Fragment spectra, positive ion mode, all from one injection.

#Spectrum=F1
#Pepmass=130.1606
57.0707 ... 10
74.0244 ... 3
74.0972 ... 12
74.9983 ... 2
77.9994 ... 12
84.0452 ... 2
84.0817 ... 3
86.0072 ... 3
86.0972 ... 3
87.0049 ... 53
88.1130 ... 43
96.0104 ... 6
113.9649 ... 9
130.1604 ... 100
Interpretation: The ion is C8H20N+. A better scan would help confirm this. Eluted at 7.0 min.

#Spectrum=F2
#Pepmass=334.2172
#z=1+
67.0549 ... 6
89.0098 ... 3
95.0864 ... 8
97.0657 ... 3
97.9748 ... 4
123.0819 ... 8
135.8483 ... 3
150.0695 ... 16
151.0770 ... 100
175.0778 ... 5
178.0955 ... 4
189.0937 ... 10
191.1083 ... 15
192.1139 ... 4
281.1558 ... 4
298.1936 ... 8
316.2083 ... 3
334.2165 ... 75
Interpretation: By mass alone: 95.0864 C7H11+, 67.0549 C5H7+. No confident formula. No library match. Eluted at 7.0 min.

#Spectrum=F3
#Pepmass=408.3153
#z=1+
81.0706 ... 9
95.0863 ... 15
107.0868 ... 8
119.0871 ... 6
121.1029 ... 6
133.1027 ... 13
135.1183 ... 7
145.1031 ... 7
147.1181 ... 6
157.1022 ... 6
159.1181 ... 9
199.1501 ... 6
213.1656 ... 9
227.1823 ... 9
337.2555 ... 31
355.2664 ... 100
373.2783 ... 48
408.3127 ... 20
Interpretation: C24H42NO4+; most likely C24H38O4 as [M+NH4]+. No structure assigned. Likely class: Steroids and steroid derivatives. Estimated probability 0.82. Eluted at 7.0 min.
Assigned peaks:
  m/z 81.0706 C6H9+
  m/z 95.0863 C7H11+
  m/z 107.0868 C8H11+
  m/z 119.0871 C9H11+
  m/z 121.1029 C9H13+
  m/z 133.1027 C10H13+
  m/z 135.1183 C10H15+
  m/z 145.1031 C11H13+
  m/z 147.1181 C11H15+
  m/z 157.1022 C12H13+
  m/z 159.1181 C12H15+
  m/z 199.1501 C15H19+
  m/z 213.1656 C16H21+
  m/z 337.2555 C24H33O+ (loss of H9NO3)
  m/z 355.2664 C24H35O2+ (loss of 2 H2O + NH3)
  m/z 373.2783 C24H37O3+ (loss of H2O + NH3)
  m/z 408.3127 precursor
Candidates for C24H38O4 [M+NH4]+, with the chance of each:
  7alpha-hydroxy-3-oxo-5beta-cholan-24-oate, CC(CCC(=O)O)C1CCC2C3C(O)CC4CC(=O)CCC4(C)C3CCC12C (0.24)
  12alpha-hydroxy-3-oxo-5beta-cholan-24-oate, CC(CCC(=O)O)C1CCC2C3CCC4CC(=O)CCC4(C)C3CC(O)C12C (0.22)
  CC(CCC(=O)O)C1CCC2C3CC(=O)C4CC(O)CCC4(C)C3CCC12C (0.11)
  1alpha-Hydroxy-3-oxo-5beta-cholan-24-oic Acid, CC(CCC(=O)O)C1CCC2C3CCC4CC(=O)CC(O)C4(C)C3CCC12C (0.04)
  7-Ketoisodeoxycholic acid, CC(CCC(=O)O)C1CCC2C3C(=O)CC4CCCCC4(C)C3CC(O)C12C (0.04)
  something else (0.35)

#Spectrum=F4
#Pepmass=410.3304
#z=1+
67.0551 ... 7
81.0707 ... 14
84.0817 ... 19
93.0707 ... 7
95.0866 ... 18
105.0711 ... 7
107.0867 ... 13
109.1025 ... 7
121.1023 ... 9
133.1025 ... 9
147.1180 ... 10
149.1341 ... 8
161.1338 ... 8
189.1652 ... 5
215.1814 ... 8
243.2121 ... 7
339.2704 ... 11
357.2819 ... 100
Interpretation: Tentative composition C24H44NO4+. A better scan would help confirm this. Estimated probability 0.79. Eluted at 7.0 min.
Assigned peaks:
  m/z 67.0551 C5H7+
  m/z 81.0707 C6H9+
  m/z 93.0707 C7H9+
  m/z 95.0866 C7H11+
  m/z 105.0711 C8H9+
  m/z 107.0867 C8H11+
  m/z 109.1025 C8H13+
  m/z 121.1023 C9H13+
  m/z 133.1025 C10H13+
  m/z 147.1180 C11H15+
  m/z 149.1341 C11H17+
  m/z 161.1338 C12H17+
  m/z 189.1652 C14H21+
  m/z 215.1814 C16H23+
  m/z 339.2704 C24H35O+ (loss of H9NO3)
  m/z 357.2819 C24H37O2+ (loss of 2 H2O + NH3)

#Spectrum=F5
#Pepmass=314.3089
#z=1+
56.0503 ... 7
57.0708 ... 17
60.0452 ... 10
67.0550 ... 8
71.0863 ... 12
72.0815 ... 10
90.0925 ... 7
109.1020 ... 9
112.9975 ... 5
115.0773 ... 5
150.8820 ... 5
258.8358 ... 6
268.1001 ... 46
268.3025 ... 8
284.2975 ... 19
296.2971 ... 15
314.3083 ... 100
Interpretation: Tentative composition C19H40NO2+. A better scan would help confirm this. Estimated probability 0.67. Eluted at 7.1 min.
Assigned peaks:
  m/z 56.0503 C3H6N+
  m/z 57.0708 C4H9+
  m/z 60.0452 C2H6NO+
  m/z 67.0550 C5H7+
  m/z 71.0863 C5H11+
  m/z 72.0815 C4H10N+
  m/z 90.0925 C4H12NO+
  m/z 109.1020 C8H13+
  m/z 115.0773 C6H11O2+
  m/z 268.3025 C18H38N+ (loss of CH2O2)
  m/z 284.2975 C18H38NO+ (loss of CH2O)
  m/z 296.2971 C19H38NO+ (loss of H2O)
  m/z 314.3083 precursor

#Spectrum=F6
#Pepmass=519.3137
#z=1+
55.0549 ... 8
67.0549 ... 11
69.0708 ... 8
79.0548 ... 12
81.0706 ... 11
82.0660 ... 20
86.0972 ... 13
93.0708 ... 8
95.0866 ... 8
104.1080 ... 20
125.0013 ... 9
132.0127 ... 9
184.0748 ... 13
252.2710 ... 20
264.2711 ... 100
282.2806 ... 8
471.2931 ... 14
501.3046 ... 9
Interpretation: By mass alone: 104.1080 C5H14NO+, 95.0866 C7H11+, 93.0708 C7H9+, 86.0972 C5H12N+, 82.0660 C5H8N+, 81.0706 C6H9+, 69.0708 C5H9+, 67.0549 C5H7+, 55.0549 C4H7+. No confident formula. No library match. Eluted at 7.1 min.

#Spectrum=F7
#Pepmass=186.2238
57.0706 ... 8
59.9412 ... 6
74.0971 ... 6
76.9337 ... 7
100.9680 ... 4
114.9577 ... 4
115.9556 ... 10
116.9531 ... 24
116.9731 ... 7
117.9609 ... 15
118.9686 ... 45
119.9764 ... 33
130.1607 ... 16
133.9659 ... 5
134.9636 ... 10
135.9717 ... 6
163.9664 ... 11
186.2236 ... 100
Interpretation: The ion is C12H28N+. A better scan would help confirm this. Much of the strong signal is not assigned to this ion. Eluted at 7.1 min.

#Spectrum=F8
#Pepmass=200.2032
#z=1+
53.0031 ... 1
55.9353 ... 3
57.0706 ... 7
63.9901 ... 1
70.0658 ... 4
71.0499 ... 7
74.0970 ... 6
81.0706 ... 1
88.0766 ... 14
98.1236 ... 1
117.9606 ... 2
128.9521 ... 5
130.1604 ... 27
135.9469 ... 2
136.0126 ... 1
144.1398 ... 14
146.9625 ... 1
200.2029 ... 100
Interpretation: C12H26NO+; most likely C12H25NO as [M+H]+. No structure assigned. A better scan would help confirm this. Estimated probability 0.74. Eluted at 7.1 min.
Assigned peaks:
  m/z 57.0706 C4H9+
  m/z 70.0658 C4H8N+
  m/z 71.0499 C4H7O+
  m/z 74.0970 C4H12N+
  m/z 81.0706 C6H9+
  m/z 88.0766 C4H10NO+
  m/z 130.1604 C8H20N+ (loss of C4H6O)
  m/z 144.1398 C8H18NO+ (loss of C4H8)
  m/z 200.2029 precursor
Candidates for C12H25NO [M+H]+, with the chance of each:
  N,N-dibutylbutanamide, CCCCN(CCCC)C(=O)CCC (0.35)
  something else (0.65)

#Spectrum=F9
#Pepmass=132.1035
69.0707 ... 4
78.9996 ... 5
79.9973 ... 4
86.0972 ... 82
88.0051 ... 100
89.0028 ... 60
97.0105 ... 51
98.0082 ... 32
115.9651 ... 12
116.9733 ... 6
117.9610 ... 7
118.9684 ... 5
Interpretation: The ion is C6H14NO2+. A better scan would help confirm this. Much of the strong signal is not assigned to this ion. Eluted at 7.1 min.

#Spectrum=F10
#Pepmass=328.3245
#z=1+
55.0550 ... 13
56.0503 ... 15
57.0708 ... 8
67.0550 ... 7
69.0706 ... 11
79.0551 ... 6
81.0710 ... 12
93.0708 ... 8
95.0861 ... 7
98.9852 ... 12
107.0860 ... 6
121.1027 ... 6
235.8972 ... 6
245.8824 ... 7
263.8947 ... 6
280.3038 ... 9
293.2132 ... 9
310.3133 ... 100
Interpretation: C20H42NO2+; most likely C20H41NO2 as [M+H]+. No structure assigned. A better scan would help confirm this. Estimated probability 0.86. Eluted at 7.2 min.
Assigned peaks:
  m/z 55.0550 C4H7+
  m/z 56.0503 C3H6N+
  m/z 57.0708 C4H9+
  m/z 67.0550 C5H7+
  m/z 69.0706 C5H9+
  m/z 79.0551 C6H7+
  m/z 81.0710 C6H9+
  m/z 93.0708 C7H9+
  m/z 95.0861 C7H11+
  m/z 107.0860 C8H11+
  m/z 121.1027 C9H13+
  m/z 280.3038 C19H38N+ (loss of CH4O2)
  m/z 310.3133 C20H40NO+ (loss of H2O)

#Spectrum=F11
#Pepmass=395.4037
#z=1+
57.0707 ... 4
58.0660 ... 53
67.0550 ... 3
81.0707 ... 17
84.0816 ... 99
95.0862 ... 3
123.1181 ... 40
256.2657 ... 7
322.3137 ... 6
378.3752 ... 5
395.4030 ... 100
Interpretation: [M+H]+ of C25H50N2O; a weak lead is N-(2,2,6,6-tetramethylpiperidin-4-yl)hexadecanamide, CCCCCCCCCCCCCCCC(=O)NC1CC(C)(C)NC(C)(C)C1 or something close to it. A better scan would help confirm this. Estimated probability 0.60. Eluted at 7.2 min.
Assigned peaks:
  m/z 58.0660 C3H8N+
  m/z 81.0707 C6H9+
  m/z 84.0816 C5H10N+
  m/z 123.1181 C9H15+
  m/z 256.2657 C16H34NO+
  m/z 322.3137 C21H40NO+ (loss of C4H11N)
  m/z 378.3752 C25H48NO+ (loss of NH3)
  m/z 395.4030 precursor
Candidates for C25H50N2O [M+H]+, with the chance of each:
  N-(2,2,6,6-tetramethylpiperidin-4-yl)hexadecanamide, CCCCCCCCCCCCCCCC(=O)NC1CC(C)(C)NC(C)(C)C1 (0.60)
  something else (0.40)

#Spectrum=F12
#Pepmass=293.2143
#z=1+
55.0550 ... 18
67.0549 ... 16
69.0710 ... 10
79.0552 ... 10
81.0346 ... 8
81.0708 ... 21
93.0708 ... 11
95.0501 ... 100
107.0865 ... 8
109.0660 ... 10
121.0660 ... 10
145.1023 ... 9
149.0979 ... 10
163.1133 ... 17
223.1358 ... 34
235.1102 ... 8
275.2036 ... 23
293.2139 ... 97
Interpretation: Tentative composition C18H29O3+. A better scan would help confirm this. Estimated probability 0.86. Eluted at 7.2 min.
Assigned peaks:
  m/z 55.0550 C4H7+
  m/z 67.0549 C5H7+
  m/z 69.0710 C5H9+
  m/z 79.0552 C6H7+
  m/z 81.0346 C5H5O+
  m/z 81.0708 C6H9+
  m/z 93.0708 C7H9+
  m/z 95.0501 C6H7O+
  m/z 107.0865 C8H11+
  m/z 109.0660 C7H9O+
  m/z 121.0660 C8H9O+
  m/z 145.1023 C11H13+
  m/z 149.0979 C10H13O+
  m/z 163.1133 C11H15O+
  m/z 223.1358 C13H19O3+ (loss of C5H10)
  m/z 275.2036 C18H27O2+ (loss of H2O)
  m/z 293.2139 precursor

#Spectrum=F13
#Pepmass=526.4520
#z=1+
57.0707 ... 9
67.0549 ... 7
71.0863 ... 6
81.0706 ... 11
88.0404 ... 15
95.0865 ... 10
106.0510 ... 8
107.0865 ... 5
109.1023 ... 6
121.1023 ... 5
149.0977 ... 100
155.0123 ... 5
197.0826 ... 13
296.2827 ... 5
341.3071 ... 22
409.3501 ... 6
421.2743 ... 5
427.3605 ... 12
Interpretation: By mass alone: 109.1023 C8H13+, 107.0865 C8H11+, 95.0865 C7H11+, 88.0404 C3H6NO2+, 81.0706 C6H9+, 71.0863 C5H11+, 67.0549 C5H7+, 57.0707 C4H9+. Candidate ion formulas, none certain: C31H60NO5+ 0.38. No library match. Eluted at 7.2 min.

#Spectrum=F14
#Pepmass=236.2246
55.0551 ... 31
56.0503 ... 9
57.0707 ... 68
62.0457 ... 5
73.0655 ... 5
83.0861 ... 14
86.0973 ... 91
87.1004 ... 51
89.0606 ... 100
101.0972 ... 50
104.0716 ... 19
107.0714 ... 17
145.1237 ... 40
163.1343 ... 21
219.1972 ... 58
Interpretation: Tentative composition C12H30NO3+. A better scan would help confirm this. Estimated probability 0.55. Eluted at 7.2 min.
Assigned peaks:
  m/z 55.0551 C4H7+
  m/z 57.0707 C4H9+
  m/z 73.0655 C4H9O+
  m/z 83.0861 C6H11+
  m/z 101.0972 C6H13O+
  m/z 107.0714 C4H11O3+
  m/z 163.1343 C8H19O3+ (loss of C4H11N)
  m/z 219.1972 C12H27O3+ (loss of NH3)

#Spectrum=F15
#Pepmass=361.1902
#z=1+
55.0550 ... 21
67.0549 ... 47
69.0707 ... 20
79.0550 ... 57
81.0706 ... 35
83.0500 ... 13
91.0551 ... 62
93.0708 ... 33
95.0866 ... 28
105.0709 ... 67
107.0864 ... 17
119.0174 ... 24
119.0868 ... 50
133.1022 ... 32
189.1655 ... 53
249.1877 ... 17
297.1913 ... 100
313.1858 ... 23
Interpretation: Mass differences fit CH4S to 313.1858. By mass alone: 107.0864 C8H11+, 95.0866 C7H11+, 93.0708 C7H9+, 81.0706 C6H9+, 79.0550 C6H7+, 69.0707 C5H9+, 67.0549 C5H7+, 55.0550 C4H7+. Candidate ion formulas, none certain: C17H29O8+ 0.09. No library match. Eluted at 7.3 min.

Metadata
Organism: Mus musculus
Acquired on: Q Exactive
Data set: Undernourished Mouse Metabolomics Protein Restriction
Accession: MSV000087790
